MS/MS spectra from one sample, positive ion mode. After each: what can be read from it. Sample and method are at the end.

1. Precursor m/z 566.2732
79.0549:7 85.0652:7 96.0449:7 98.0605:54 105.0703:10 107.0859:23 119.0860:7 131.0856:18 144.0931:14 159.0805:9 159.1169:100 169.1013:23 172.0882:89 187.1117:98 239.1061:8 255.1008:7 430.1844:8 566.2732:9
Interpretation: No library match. No formula scored well. Fragments with one fitting formula: 169.1013 C13H13+, 159.1169 C12H15+, 131.0856 C10H11+, 119.0860 C9H11+, 107.0859 C8H11+, 105.0703 C8H9+, 98.0605 C5H8NO+, 96.0449 C5H6NO+, 85.0652 C5H9O+. Retention time: 9.3 min.

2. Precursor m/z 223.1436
79.0548:26[C6H7+] 81.0341:24[C5H5O+] 81.0705:39[C6H9+] 91.0547:31[C7H7+] 93.0704:40[C7H9+] 95.0497:28[C6H7O+] 95.0860:52[C7H11+] 97.0653:28[C6H9O+] 105.0702:40[C8H9+] 107.0859:34[C8H11+] 109.1015:34[C8H13+] 119.0857:40[C9H11+] 121.1013:97[C9H13+] 133.1013:36[C10H13+ (loss of C2H6N2O2)] 147.1168:36[C11H15+ (loss of CH4N2O2)] 151.1118:32[C10H15O+ (loss of C2H4N2O)] 207.0917:51 207.1516:100
Interpretation: Ion formula probably C12H19N2O2+. A better scan would help confirm this. (p = 0.68). Retention time: 9.3 min.

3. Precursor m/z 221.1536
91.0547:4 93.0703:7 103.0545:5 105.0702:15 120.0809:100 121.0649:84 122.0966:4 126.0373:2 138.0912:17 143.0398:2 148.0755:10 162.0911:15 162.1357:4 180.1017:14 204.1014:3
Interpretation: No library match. No formula scored well. Fragments with one fitting formula: 162.0911 C10H12NO+, 148.0755 C9H10NO+, 121.0649 C8H9O+, 105.0702 C8H9+, 93.0703 C7H9+. Retention time: 9.4 min.

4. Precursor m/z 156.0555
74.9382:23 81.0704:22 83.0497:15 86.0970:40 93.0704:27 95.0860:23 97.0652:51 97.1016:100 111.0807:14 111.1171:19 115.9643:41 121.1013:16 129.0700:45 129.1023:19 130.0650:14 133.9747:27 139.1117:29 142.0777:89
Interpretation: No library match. No formula scored well. Fragments with one fitting formula: 93.0704 C7H9+, 83.0497 C5H7O+. Retention time: 9.4 min.

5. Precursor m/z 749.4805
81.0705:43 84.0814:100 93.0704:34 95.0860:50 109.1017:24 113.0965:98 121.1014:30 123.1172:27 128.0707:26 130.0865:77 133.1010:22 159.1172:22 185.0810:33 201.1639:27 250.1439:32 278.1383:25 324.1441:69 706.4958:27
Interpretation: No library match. No formula scored well. Fragments with one fitting formula: 159.1172 C12H15+, 133.1010 C10H13+, 130.0865 C6H12NO2+, 128.0707 C6H10NO2+, 123.1172 C9H15+, 121.1014 C9H13+, 113.0965 C7H13O+, 109.1017 C8H13+, 95.0860 C7H11+, 93.0704 C7H9+, 84.0814 C5H10N+. Possible markers: 84.0814 (lysine or pipecolate immonium). Retention time: 9.4 min.

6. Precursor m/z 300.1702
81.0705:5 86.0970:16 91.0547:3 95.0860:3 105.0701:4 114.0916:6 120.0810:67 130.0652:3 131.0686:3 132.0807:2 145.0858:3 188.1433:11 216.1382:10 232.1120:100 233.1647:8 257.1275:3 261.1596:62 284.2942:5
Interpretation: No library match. Ranked ion formulas (unconfirmed): C17H22N3O2+, score 0.51. If right, neutral C17H21N3O2, [M+H]+. If C17H22N3O2+: peaks explained: 261.1596 C15H21N2O2+, 233.1647 C14H21N2O+, 216.1382 C14H18NO+, 188.1433 C13H18N+, 120.0810 C8H10N+, 114.0916 C6H12NO+, 86.0970 C5H12N+, 81.0705 C6H9+. Retention time: 9.4 min.

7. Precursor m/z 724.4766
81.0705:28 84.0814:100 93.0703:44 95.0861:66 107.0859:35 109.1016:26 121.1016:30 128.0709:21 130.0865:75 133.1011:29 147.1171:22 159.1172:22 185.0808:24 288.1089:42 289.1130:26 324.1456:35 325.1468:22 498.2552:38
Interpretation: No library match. Ranked ion formulas (unconfirmed): C36H71NO11P+, score 0.16. Fragments with one fitting formula: 159.1172 C12H15+, 147.1171 C11H15+, 133.1011 C10H13+, 130.0865 C6H12NO2+, 128.0709 C6H10NO2+, 121.1016 C9H13+, 109.1016 C8H13+, 107.0859 C8H11+, 95.0861 C7H11+, 93.0703 C7H9+, 84.0814 C5H10N+, 81.0705 C6H9+. Possible markers: 84.0814 (lysine or pipecolate immonium). Retention time: 9.4 min.

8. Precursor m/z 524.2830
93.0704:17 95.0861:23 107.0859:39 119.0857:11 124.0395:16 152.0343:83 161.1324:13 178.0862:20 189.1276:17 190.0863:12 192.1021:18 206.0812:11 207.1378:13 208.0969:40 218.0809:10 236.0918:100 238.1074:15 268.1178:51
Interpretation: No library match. Ranked ion formulas (unconfirmed): C25H43NNaO9+, score 0.28. Fragments with one fitting formula: 161.1324 C12H17+, 124.0395 C6H6NO2+, 119.0857 C9H11+, 107.0859 C8H11+, 95.0861 C7H11+, 93.0704 C7H9+. Retention time: 9.5 min.

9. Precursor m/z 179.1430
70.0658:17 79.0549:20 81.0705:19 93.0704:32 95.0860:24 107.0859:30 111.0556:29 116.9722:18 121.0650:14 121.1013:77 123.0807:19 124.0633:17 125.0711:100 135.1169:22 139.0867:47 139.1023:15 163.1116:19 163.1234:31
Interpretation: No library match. No formula scored well. Precursor loses C4H8 to 123.0807. Fragments with one fitting formula: 163.1234 C10H15N2+, 163.1116 C11H15O+, 135.1169 C10H15+, 123.0807 C8H11O+, 121.1013 C9H13+, 121.0650 C8H9O+, 107.0859 C8H11+, 95.0860 C7H11+, 93.0704 C7H9+, 81.0705 C6H9+, 79.0549 C6H7+. Retention time: 9.5 min.

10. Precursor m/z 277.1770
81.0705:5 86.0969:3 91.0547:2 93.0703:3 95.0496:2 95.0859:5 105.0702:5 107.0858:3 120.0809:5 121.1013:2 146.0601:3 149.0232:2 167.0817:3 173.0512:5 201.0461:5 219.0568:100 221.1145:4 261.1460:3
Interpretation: Ion formula probably C15H26NaO3+. Much of the strong signal is not assigned to this ion. Retention time: 9.5 min.

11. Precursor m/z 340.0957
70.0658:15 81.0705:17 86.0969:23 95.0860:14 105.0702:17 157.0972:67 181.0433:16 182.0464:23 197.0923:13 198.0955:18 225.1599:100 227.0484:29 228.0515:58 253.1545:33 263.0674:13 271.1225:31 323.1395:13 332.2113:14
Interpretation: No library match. No formula scored well. Fragments with one fitting formula: 157.0972 C7H13N2O2+, 105.0702 C8H9+, 95.0860 C7H11+, 86.0969 C5H12N+, 81.0705 C6H9+. Possible markers: 86.0969 (leucine or isoleucine immonium). Retention time: 9.6 min.

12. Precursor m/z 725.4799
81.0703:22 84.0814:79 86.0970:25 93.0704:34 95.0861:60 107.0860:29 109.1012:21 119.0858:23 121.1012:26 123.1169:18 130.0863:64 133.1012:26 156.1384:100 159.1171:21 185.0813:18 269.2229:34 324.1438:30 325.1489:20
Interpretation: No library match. Ranked ion formulas (unconfirmed): C35H69N2O13+, score 0.11. Fragments with one fitting formula: 159.1171 C12H15+, 156.1384 C9H18NO+, 133.1012 C10H13+, 130.0863 C6H12NO2+, 123.1169 C9H15+, 121.1012 C9H13+, 119.0858 C9H11+, 109.1012 C8H13+, 107.0860 C8H11+, 95.0861 C7H11+, 93.0704 C7H9+, 86.0970 C5H12N+, 84.0814 C5H10N+, 81.0703 C6H9+. Possible markers: 86.0970 (leucine or isoleucine immonium), 84.0814 (lysine or pipecolate immonium). Retention time: 9.6 min.

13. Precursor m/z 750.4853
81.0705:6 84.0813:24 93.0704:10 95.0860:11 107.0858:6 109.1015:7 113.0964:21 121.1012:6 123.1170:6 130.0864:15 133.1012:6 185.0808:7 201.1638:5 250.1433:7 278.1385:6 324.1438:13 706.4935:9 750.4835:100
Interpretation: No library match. Ranked ion formulas (unconfirmed): C47H64N3O5+, score 0.16. Fragments with one fitting formula: 133.1012 C10H13+, 130.0864 C6H12NO2+, 123.1170 C9H15+, 121.1012 C9H13+, 113.0964 C7H13O+, 109.1015 C8H13+, 107.0858 C8H11+, 95.0860 C7H11+, 93.0704 C7H9+, 84.0813 C5H10N+, 81.0705 C6H9+. Possible markers: 84.0813 (lysine or pipecolate immonium). Retention time: 9.6 min.

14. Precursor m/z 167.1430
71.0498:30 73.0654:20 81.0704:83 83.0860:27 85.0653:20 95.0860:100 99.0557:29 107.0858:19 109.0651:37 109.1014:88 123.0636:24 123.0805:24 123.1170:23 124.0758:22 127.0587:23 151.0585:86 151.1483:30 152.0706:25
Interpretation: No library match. No formula scored well. Fragments with one fitting formula: 151.1483 C11H19+, 123.1170 C9H15+, 123.0805 C8H11O+, 109.1014 C8H13+, 109.0651 C7H9O+, 107.0858 C8H11+, 95.0860 C7H11+, 85.0653 C5H9O+, 83.0860 C6H11+, 81.0704 C6H9+, 73.0654 C4H9O+. Retention time: 9.6 min.

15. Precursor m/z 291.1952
79.0548:25[C6H7+] 81.0704:40[C6H9+] 91.0547:24[C7H7+] 93.0703:34[C7H9+] 95.0859:46[C7H11+] 105.0702:31[C8H9+] 107.0859:42[C8H11+] 109.1014:36[C8H13+] 119.0857:29[C9H11+] 121.1013:30[C9H13+] 131.0856:20[C10H11+] 133.1012:25[C10H13+] 145.1011:30[C11H13+] 149.0960:22[C10H13O+] 151.1117:22[C10H15O+] 252.1674:100 257.1897:19 275.2003:79
Interpretation: The ion is C18H27O3+. (p = 0.99). Retention time: 9.6 min.

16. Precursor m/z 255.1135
70.0658:28[C4H8N+] 80.0500:11[C5H6N+] 91.0547:19[C7H7+] 108.0447:7[C6H6NO+] 125.0710:9[C6H9N2O+] 130.0686:10 137.0233:11 170.0963:31[C12H12N+ (loss of C3H3NO2)] 182.0963:30[C13H12N+ (loss of C2H3NO2)] 185.0710:48[C11H9N2O+ (loss of C4H6O)] 199.0534:72 199.0747:16[C13H11O2+ (loss of C2H4N2)] 201.0692:7 210.0911:16[C14H12NO+ (loss of CH3NO)] 227.0692:8 227.1181:41[C14H15N2O+ (loss of CO)] 237.1019:100[C15H13N2O+ (loss of H2O)] 255.1132:61[C15H15N2O2+ (precursor)]
Interpretation: C15H15N2O2+; most likely C15H14N2O2 as [M+H]+. No structure assigned. (p = 0.71). Retention time: 9.7 min.

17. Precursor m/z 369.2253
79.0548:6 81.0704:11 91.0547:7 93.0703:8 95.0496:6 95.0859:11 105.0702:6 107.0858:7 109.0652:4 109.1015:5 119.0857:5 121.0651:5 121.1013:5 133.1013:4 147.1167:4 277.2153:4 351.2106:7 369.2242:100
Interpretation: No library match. No formula scored well. Fragments with one fitting formula: 147.1167 C11H15+, 133.1013 C10H13+, 121.1013 C9H13+, 121.0651 C8H9O+, 119.0857 C9H11+, 109.1015 C8H13+, 109.0652 C7H9O+, 107.0858 C8H11+, 105.0702 C8H9+, 95.0859 C7H11+, 95.0496 C6H7O+, 93.0703 C7H9+, 91.0547 C7H7+, 81.0704 C6H9+, 79.0548 C6H7+. Possible markers: 91.0547 (benzyl or tropylium). Retention time: 9.7 min.

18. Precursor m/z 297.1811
81.0705:85[C6H9+] 91.0547:61[C7H7+] 93.0704:57[C7H9+] 95.0860:81[C7H11+] 105.0702:65[C8H9+] 107.0859:40[C8H11+] 109.1015:48[C8H13+] 119.0857:53[C9H11+] 133.1012:100[C10H13+] 143.0854:45[C11H11+] 151.1118:33[C10H15O+] 151.1481:43[C11H19+] 157.1011:33[C12H13+] 161.0961:65[C11H13O+] 189.0910:34[C12H13O2+] 225.1116:33[C12H17O4+ (loss of C3H8N2)] 254.1751:40[C14H24NO3+ (loss of HNCO)] 257.1351:40
Interpretation: Ion formula probably C15H25N2O4+. This spectrum alone may not be enough to confirm it. (p = 0.54). Retention time: 9.7 min.

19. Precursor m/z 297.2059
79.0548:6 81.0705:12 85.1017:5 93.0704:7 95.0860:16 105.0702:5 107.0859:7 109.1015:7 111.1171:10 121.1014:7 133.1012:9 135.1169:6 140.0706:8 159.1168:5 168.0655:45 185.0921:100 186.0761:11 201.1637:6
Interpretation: Ion formula probably C17H29O4+. This spectrum alone may not be enough to confirm it. Much of the strong signal is not assigned to this ion. Retention time: 9.7 min.

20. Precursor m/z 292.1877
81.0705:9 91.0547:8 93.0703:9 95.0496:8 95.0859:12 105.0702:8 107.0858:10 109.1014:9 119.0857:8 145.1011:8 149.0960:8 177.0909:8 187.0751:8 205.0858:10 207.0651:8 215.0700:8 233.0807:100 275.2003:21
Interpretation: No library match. No formula scored well. Fragments with one fitting formula: 109.1014 C8H13+, 107.0858 C8H11+, 95.0859 C7H11+, 95.0496 C6H7O+, 93.0703 C7H9+, 91.0547 C7H7+, 81.0705 C6H9+. Retention time: 9.8 min.

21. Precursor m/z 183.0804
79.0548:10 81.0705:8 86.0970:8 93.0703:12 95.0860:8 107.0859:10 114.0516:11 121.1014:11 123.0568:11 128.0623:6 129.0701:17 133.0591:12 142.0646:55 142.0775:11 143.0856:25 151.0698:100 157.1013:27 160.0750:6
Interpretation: Ion formula probably C13H11O+. Possibly formed in the source. Much of the strong signal is not assigned to this ion. Retention time: 9.8 min.

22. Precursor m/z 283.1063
119.0493:40[C8H7O+] 167.0602:5[C11H7N2+] 169.0758:9[C11H9N2+] 183.0552:5[C11H7N2O+] 185.0709:35[C11H9N2O+ (loss of C5H6O2)] 195.0915:4[C13H11N2+ (loss of C3H4O3)] 206.0837:9[C14H10N2+•] 207.0915:3[C14H11N2+ (loss of C2H4O3)] 211.0865:13[C13H11N2O+ (loss of C3H4O2)] 213.0657:5[C12H9N2O2+ (loss of C4H6O)] 219.0916:5[C15H11N2+ (loss of CH2O2 + H2O)] 222.0786:33[C14H10N2O+•] 223.0864:16[C14H11N2O+ (loss of C2H4O2)] 235.0864:6[C15H11N2O+ (loss of CH4O2)] 237.1020:8[C15H13N2O+ (loss of CH2O2)] 247.0863:12[C16H11N2O+ (loss of 2 H2O)] 265.0969:66[C16H13N2O2+ (loss of H2O)] 283.1075:100[C16H15N2O3+ (precursor)]
Interpretation: C16H15N2O3+; most likely C16H14N2O3 as [M+H]+. No structure assigned. (p = 0.84). Retention time: 9.9 min.
Chance of each structure: O=C(CO)CCC(=O)c1nccc2c1[nH]c1ccccc12 as [M+H]+ (in silico) (0.13); 3,4,5-trihydroxy-1-(9H-pyrido[3,4-b]indol-1-yl)pentan-1-one, O=C(CC(O)C(O)CO)c1nccc2c1[nH]c1ccccc12 as [M+H-H2O]+ (0.07); OCC(O)C1C=C(O)c2nccc3c4ccccc4n1c23 as [M+H]+ (in silico) (0.03); not listed (0.77)

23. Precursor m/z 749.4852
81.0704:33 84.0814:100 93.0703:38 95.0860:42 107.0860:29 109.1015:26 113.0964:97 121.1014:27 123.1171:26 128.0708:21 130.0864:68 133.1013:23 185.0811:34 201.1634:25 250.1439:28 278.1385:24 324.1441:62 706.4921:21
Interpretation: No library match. Ranked ion formulas (unconfirmed): C41H70N2O8P+, score 0.15. Fragments with one fitting formula: 133.1013 C10H13+, 130.0864 C6H12NO2+, 128.0708 C6H10NO2+, 123.1171 C9H15+, 121.1014 C9H13+, 113.0964 C7H13O+, 109.1015 C8H13+, 107.0860 C8H11+, 95.0860 C7H11+, 93.0703 C7H9+, 84.0814 C5H10N+, 81.0704 C6H9+. Possible markers: 84.0814 (lysine or pipecolate immonium). Retention time: 9.9 min.

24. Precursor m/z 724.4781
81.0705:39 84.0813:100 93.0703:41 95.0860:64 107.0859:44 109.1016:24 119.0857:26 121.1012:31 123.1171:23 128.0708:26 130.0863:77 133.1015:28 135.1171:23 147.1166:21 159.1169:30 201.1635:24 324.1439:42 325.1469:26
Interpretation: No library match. Ranked ion formulas (unconfirmed): C43H66NO8+, score 0.67. If right, neutral C43H65NO8, [M+H]+. If C43H66NO8+: fragment formulas: 324.1439 C16H22NO6+, 201.1635 C15H21+, 159.1169 C12H15+, 147.1166 C11H15+, 135.1171 C10H15+, 133.1015 C10H13+, 130.0863 C6H12NO2+, 128.0708 C6H10NO2+, 123.1171 C9H15+, 121.1012 C9H13+, 119.0857 C9H11+, 109.1016 C8H13+, 107.0859 C8H11+, 95.0860 C7H11+, 93.0703 C7H9+, 84.0813 C5H10N+, 81.0705 C6H9+. Retention time: 9.9 min.

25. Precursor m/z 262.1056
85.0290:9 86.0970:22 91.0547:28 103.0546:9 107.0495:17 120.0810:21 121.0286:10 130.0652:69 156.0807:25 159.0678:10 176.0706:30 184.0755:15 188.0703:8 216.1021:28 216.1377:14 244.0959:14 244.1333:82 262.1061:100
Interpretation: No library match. No formula scored well. Precursor loses H2O to 244.0959. Fragments with one fitting formula: 156.0807 C11H10N+, 130.0652 C9H8N+, 120.0810 C8H10N+, 107.0495 C7H7O+, 103.0546 C8H7+, 91.0547 C7H7+, 86.0970 C5H12N+, 85.0290 C4H5O2+. Possible markers: 130.0652 (indole methylene), 120.0810 (phenylalanine immonium), 91.0547 (benzyl or tropylium). Retention time: 9.9 min.

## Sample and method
Mass spectrometer: Q Exactive
Run details: run type: medium control; extract: ethyl acetate; medium: modified MYM agar
Data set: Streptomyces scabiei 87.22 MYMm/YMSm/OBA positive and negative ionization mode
Tags: plant pathogen Streptomyces scabiei
